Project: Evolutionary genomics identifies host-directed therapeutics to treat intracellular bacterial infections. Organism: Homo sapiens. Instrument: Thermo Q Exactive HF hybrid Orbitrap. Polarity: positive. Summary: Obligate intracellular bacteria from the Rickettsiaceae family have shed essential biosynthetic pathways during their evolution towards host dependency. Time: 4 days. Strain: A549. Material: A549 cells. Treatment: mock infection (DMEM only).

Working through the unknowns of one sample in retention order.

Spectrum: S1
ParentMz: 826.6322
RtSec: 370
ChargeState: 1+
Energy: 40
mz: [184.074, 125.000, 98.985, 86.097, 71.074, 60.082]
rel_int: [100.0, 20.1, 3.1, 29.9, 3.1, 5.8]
label: ["C5H15NO4P+", "C2H6O4P+", null, "C5H12N+", null, "C3H10N+"]
Interpretation: Ion formula probably C47H89NO8P+. Likely class: Glycerophospholipids.

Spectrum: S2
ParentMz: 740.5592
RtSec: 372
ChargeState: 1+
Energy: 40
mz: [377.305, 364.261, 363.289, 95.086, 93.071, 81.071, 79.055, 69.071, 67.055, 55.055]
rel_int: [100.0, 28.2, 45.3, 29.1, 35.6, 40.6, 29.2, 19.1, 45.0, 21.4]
label: [null, null, null, "C7H11+", "C7H9+", "C6H9+", "C6H7+", "C5H9+", "C5H7+", "C4H7+"]
Interpretation: Ion formula C42H79NO7P+; adduct and structure open. Likely class: Glycerophospholipids.

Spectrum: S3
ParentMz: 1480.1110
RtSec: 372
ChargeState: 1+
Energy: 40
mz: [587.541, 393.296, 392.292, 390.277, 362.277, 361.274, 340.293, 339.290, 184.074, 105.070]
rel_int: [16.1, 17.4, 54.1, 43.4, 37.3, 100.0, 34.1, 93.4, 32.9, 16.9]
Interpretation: Ion formula probably C84H157N2O14P2+. This ion alone may not settle the call.

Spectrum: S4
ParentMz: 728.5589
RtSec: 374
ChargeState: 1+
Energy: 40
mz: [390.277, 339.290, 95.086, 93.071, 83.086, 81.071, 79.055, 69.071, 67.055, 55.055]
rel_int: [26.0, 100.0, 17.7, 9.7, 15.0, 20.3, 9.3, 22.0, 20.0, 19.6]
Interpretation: Ion formula C41H79NO7P+; adduct and structure open.

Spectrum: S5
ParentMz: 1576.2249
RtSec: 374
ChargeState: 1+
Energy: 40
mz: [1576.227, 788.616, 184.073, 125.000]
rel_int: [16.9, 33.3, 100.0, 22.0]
label: ["C88H173N2O16P2+ (precursor)", null, "C9H12O4+•", "C2H6O4P+"]
Interpretation: Probably PC 36:1, C44H86NO8P, as [2M+H]+. This ion alone may not settle the call.

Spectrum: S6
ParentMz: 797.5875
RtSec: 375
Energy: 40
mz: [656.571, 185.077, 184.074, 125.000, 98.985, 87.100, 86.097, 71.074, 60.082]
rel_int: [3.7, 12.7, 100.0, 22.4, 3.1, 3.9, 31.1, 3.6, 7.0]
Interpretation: Ion formula probably C45H83NO8P+. The spectrum may be mixed.

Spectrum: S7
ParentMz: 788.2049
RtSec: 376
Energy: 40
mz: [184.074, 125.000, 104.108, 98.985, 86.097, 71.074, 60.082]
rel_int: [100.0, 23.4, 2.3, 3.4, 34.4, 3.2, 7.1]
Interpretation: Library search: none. Formula: undetermined. Low-mass fragments fit 86.097 C5H12N+, 60.082 C3H10N+. The spectrum may be mixed.

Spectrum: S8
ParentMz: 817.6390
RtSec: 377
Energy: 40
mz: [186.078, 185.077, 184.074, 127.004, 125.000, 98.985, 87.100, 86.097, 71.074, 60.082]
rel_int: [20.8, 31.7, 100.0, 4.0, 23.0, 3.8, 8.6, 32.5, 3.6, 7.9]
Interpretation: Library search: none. Formula: undetermined. Low-mass fragments fit 86.097 C5H12N+, 60.082 C3H10N+.

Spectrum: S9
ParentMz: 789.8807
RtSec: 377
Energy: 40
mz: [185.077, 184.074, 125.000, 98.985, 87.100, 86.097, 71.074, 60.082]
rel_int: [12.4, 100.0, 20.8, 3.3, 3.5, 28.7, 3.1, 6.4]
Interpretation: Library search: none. Formula: undetermined. Low-mass fragments fit 86.097 C5H12N+, 60.082 C3H10N+. The spectrum may be mixed.

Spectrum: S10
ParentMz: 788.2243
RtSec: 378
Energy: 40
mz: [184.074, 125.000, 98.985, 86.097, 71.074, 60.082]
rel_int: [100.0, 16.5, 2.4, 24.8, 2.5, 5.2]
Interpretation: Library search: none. Formula: undetermined. Low-mass fragments fit 86.097 C5H12N+, 60.082 C3H10N+. The spectrum may be mixed.

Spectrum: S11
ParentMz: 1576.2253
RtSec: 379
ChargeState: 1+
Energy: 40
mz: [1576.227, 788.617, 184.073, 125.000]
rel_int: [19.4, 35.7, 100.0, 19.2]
label: ["C88H173N2O16P2+ (precursor)", null, "C9H12O4+•", "C2H6O4P+"]
Interpretation: Probably PC 36:1, C44H86NO8P, as [2M+H]+. This ion alone may not settle the call.

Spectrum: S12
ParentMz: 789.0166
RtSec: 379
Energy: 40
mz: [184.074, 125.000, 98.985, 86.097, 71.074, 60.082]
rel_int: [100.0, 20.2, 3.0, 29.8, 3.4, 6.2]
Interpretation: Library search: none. Formula: undetermined. Low-mass fragments fit 86.097 C5H12N+, 60.082 C3H10N+. The spectrum may be mixed.

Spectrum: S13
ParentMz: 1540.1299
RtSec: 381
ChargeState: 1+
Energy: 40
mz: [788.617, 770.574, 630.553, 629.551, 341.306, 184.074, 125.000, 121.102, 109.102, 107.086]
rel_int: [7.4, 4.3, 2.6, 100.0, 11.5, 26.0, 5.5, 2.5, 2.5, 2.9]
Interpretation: Ion formula C86H161N2O16P2+; adduct and structure open. This ion alone may not settle the call. Some main peaks are unassigned, so the spectrum may be mixed.

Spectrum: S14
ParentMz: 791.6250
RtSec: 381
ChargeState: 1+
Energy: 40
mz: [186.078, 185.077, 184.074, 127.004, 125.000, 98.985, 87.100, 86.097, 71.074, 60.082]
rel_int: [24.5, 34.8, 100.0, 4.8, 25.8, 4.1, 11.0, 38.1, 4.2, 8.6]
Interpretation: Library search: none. Formula: undetermined. Low-mass fragments fit 86.097 C5H12N+, 60.082 C3H10N+.

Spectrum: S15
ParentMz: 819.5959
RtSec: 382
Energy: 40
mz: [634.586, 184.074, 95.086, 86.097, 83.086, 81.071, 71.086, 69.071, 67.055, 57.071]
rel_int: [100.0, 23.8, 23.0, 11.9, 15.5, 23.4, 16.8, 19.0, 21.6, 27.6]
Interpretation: Lipid PS 38:1 (C44H84NO10P, [M+H]+); chains and positions are not fixed. What was isolated is the M+1 isotope of that ion.

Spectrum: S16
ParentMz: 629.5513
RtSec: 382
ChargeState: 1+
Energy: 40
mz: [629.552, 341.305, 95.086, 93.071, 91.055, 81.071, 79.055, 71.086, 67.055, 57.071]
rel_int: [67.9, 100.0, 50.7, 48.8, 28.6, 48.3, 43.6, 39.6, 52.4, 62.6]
label: ["C41H73O4+ (precursor)", null, "C7H11+", "C7H9+", "C7H7+", "C6H9+", "C6H7+", "C5H11+", "C5H7+", "C4H9+"]
Interpretation: Ion formula probably C41H73O4+.

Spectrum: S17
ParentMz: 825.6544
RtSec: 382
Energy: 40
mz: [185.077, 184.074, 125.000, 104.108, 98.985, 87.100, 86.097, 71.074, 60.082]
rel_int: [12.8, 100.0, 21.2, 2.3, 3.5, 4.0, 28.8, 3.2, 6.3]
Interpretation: Probably PC O-40:4, C48H90NO7P, as [M+H]+. What was isolated is the M+1 isotope of that ion.

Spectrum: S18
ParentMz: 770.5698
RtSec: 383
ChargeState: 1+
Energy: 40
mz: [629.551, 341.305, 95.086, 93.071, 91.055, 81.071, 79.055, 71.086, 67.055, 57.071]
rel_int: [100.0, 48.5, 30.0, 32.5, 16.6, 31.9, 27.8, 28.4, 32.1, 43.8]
label: [null, null, "C7H11+", "C7H9+", "C7H7+", "C6H9+", "C6H7+", "C5H11+", "C5H7+", "C4H9+"]
Interpretation: Ion formula C43H81NO8P+; adduct and structure open. Likely class: Glycerophospholipids.

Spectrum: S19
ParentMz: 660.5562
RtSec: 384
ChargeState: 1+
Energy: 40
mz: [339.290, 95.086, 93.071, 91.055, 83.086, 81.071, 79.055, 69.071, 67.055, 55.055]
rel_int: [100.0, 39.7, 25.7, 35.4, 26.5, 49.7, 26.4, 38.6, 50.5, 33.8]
label: [null, "C7H11+", "C7H9+", "C7H7+", "C6H11+", "C6H9+", "C6H7+", "C5H9+", "C5H7+", "C4H7+"]
Interpretation: Ion formula C41H74NO5+; adduct and structure open. Likely class: Glycerolipids.

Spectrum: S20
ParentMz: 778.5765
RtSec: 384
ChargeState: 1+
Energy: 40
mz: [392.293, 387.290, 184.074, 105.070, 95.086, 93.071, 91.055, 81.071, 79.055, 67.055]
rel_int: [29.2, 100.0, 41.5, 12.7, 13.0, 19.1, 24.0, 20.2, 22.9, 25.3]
label: [null, null, "C5H15NO4P+", "C8H9+", "C7H11+", "C7H9+", "C7H7+", "C6H9+", "C6H7+", "C5H7+"]
Interpretation: Ion formula C45H81NO7P+; adduct and structure open. Likely class: Glycerophospholipids.

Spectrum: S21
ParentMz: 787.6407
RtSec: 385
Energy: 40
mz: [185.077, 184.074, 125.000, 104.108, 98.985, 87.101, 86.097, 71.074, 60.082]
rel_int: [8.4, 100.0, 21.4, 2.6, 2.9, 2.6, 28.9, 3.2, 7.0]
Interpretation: Ion formula probably C45H89NO7P+.

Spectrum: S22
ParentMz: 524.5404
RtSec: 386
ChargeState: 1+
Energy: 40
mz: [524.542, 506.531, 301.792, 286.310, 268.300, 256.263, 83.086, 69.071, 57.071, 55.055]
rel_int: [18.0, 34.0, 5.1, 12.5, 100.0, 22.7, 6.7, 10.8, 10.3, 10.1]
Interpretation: Ion formula C34H70NO2+; adduct and structure open.

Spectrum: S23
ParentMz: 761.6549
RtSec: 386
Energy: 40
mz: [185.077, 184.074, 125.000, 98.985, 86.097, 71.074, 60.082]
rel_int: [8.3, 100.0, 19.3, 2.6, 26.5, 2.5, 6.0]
label: [null, "C5H15NO4P+", "C2H6O4P+", null, "C5H12N+", null, "C3H10N+"]
Interpretation: Ion C43H90N2O6P+, likely [M+H]+ of C43H89N2O6P; structure open. The spectrum may be mixed.

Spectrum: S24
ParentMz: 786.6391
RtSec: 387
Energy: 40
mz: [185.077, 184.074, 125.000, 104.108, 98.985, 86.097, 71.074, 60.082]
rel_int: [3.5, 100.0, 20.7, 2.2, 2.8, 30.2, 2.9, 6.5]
label: [null, "C5H15NO4P+", "C2H6O4P+", null, null, "C5H12N+", null, "C3H10N+"]
Interpretation: Ion formula probably C45H89NO7P+.

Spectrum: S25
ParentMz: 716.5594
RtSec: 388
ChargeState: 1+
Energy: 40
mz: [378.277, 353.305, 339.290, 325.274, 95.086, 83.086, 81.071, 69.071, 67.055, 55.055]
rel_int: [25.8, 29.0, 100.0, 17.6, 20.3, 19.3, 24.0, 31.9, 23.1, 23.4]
label: [null, null, null, null, "C7H11+", "C6H11+", "C6H9+", "C5H9+", "C5H7+", "C4H7+"]
Interpretation: Ion formula C40H79NO7P+; adduct and structure open. Likely class: Glycerophospholipids.

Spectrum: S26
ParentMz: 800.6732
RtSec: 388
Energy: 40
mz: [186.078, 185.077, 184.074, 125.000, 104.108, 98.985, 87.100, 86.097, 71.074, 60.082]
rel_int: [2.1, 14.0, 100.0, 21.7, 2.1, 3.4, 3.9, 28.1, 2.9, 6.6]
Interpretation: Lipid SM 41:2;O2 (C46H91N2O6P, [M+H]+); chains and positions are not fixed. What was isolated is the M+1 isotope of that ion.

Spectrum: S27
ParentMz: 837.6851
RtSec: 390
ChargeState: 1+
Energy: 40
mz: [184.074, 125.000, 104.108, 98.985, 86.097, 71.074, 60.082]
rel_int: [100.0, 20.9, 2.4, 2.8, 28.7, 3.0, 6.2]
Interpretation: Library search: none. Formula: undetermined. Low-mass fragments fit 86.097 C5H12N+, 60.082 C3H10N+.

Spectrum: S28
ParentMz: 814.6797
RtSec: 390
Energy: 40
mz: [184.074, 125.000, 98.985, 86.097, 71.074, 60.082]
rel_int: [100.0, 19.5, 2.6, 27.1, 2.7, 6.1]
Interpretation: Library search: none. Formula: undetermined. Low-mass fragments fit 86.097 C5H12N+, 60.082 C3H10N+. The spectrum may be mixed.

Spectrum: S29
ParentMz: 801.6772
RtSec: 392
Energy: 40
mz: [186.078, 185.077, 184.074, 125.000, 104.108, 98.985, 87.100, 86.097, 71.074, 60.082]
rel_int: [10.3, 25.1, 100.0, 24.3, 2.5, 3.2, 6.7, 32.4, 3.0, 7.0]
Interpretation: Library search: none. Formula: undetermined. Low-mass fragments fit 86.097 C5H12N+, 60.082 C3H10N+.

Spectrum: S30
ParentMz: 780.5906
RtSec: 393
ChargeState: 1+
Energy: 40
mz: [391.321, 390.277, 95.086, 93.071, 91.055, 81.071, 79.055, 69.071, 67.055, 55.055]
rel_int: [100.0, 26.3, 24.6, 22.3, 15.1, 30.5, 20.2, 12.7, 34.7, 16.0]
label: [null, null, "C7H11+", "C7H9+", "C7H7+", "C6H9+", "C6H7+", "C5H9+", "C5H7+", "C4H7+"]
Interpretation: Ion formula C45H83NO7P+; adduct and structure open. Likely class: Glycerophospholipids.

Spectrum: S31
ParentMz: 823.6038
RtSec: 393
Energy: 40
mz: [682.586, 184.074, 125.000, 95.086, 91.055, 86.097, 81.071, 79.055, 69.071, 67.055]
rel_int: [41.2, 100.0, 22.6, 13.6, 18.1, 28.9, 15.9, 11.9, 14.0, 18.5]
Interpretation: Ion formula probably C47H85NO8P+. What was isolated is the M+1 isotope of that ion.

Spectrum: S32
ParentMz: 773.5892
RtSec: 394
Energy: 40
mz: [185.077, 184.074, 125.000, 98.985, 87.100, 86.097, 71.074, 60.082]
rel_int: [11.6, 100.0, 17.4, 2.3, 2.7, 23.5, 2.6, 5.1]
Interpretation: Ion formula probably C43H83NO8P+. The spectrum may be mixed.

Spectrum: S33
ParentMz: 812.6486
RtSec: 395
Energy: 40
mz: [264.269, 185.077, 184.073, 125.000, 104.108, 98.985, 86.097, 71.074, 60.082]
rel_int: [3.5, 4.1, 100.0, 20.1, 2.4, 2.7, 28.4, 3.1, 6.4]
label: [null, null, "C5H15NO4P+", "C2H6O4P+", null, null, "C5H12N+", null, "C3H10N+"]
Interpretation: Ion formula probably C47H91NO7P+.

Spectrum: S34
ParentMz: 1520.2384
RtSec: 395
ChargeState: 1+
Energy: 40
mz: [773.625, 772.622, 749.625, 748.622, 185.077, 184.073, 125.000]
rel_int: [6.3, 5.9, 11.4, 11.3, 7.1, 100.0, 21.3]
label: [null, null, null, null, null, "C5H15NO4P+", "C2H6O4P+"]
Interpretation: A weak lead: PC O-35:1, C43H86NO7P, [2M+H]+. This ion alone may not settle the call.
